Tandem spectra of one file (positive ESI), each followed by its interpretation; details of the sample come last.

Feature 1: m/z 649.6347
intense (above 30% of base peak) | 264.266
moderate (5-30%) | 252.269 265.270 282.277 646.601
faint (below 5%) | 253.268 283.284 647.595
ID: Ion formula probably C42H82NO3+. What was isolated is the M+1 isotope of that ion. RT 11.6 min.

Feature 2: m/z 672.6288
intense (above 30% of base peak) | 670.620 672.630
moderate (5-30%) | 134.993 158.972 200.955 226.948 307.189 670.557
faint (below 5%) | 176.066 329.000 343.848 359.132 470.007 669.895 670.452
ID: Likely inorganic or metal-containing ion. A better scan would help confirm this. RT 12.0 min.

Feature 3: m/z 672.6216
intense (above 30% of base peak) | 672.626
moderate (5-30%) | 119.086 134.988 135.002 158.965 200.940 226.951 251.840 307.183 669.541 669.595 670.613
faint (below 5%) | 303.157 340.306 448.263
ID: Likely inorganic or metal-containing ion. A better scan would help confirm this. RT 12.1 min.

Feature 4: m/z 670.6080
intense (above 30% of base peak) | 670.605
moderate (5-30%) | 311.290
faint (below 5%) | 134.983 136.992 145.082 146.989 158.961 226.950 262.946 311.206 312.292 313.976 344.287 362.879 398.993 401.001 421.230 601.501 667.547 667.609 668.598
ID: Ion formula probably C44H80NO3+. A better scan would help confirm this. RT 11.4 min.

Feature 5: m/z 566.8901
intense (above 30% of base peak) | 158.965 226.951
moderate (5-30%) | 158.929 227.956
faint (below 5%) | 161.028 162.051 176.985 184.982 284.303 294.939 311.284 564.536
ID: Likely inorganic or metal-containing ion. RT 11.8 min.

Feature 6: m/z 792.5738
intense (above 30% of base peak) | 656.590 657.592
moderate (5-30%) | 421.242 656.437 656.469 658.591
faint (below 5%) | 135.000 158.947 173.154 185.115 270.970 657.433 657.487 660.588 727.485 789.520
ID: Ion C42H83NO10P+, likely [M+H]+ of C42H82NO10P; structure open. A better scan would help confirm this. RT 11.0 min.

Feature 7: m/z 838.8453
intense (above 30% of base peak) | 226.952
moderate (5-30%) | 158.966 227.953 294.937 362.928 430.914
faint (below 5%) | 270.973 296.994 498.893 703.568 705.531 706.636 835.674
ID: Probably not a sample metabolite as such: salt cluster ion, C12H8O20F6Na11+. RT 11.3 min.

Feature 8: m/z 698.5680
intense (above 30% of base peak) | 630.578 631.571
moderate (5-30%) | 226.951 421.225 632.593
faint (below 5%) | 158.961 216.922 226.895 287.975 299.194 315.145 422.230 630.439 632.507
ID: Likely inorganic or metal-containing ion. RT 11.1 min.

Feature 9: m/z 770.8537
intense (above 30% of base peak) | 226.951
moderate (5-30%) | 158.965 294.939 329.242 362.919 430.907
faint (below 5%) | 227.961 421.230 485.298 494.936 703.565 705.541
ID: Probably not a sample metabolite as such: salt cluster ion, C11H7O18F6Na10+. RT 11.9 min.

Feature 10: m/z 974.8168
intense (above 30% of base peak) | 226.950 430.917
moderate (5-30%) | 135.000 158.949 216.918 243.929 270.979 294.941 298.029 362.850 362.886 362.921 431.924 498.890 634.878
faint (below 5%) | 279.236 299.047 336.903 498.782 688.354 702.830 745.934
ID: Ion formula probably C63H108NO6+. A better scan would help confirm this. Some main peaks are unassigned, so the spectrum may be mixed. RT 12.1 min.

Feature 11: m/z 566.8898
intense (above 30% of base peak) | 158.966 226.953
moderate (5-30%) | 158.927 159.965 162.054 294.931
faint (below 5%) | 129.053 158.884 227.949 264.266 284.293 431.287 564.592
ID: Probably not a sample metabolite as such: salt cluster ion, C8O8F12Na5+. RT 11.3 min.

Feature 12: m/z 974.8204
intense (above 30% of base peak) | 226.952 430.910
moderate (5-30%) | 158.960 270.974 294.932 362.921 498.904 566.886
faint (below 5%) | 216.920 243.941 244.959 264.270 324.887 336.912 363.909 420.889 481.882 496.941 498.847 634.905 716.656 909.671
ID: Ion formula probably C63H108NO6+. A better scan would help confirm this. Some main peaks are unassigned, so the spectrum may be mixed. RT 12.0 min.

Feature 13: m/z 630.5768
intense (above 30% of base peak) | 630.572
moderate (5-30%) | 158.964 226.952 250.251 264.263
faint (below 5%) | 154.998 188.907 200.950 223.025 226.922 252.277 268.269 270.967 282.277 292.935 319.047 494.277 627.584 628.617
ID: Ion formula probably C39H77NNaO3+. A better scan would help confirm this. RT 11.1 min.

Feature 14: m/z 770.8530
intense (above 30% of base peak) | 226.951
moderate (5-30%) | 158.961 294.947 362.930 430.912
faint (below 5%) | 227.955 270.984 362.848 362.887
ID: Probably not a sample metabolite as such: salt cluster ion, C11H7O18F6Na10+. A better scan would help confirm this. RT 11.4 min.

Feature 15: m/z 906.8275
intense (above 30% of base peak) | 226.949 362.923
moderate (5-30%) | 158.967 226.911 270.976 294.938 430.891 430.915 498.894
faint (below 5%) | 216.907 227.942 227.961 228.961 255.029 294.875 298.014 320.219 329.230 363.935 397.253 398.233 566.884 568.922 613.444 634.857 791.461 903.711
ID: Probably not a sample metabolite as such: salt cluster ion, C13H13O26Na14+. RT 12.0 min.

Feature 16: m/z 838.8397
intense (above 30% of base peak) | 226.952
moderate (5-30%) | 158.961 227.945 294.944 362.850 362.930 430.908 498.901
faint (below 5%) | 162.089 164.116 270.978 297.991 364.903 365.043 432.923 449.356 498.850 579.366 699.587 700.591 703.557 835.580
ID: Probably not a sample metabolite as such: salt cluster ion, C12H8O20F6Na11+. RT 11.8 min.

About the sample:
Source given for the study: animalia
MS platform: maXis
Preparation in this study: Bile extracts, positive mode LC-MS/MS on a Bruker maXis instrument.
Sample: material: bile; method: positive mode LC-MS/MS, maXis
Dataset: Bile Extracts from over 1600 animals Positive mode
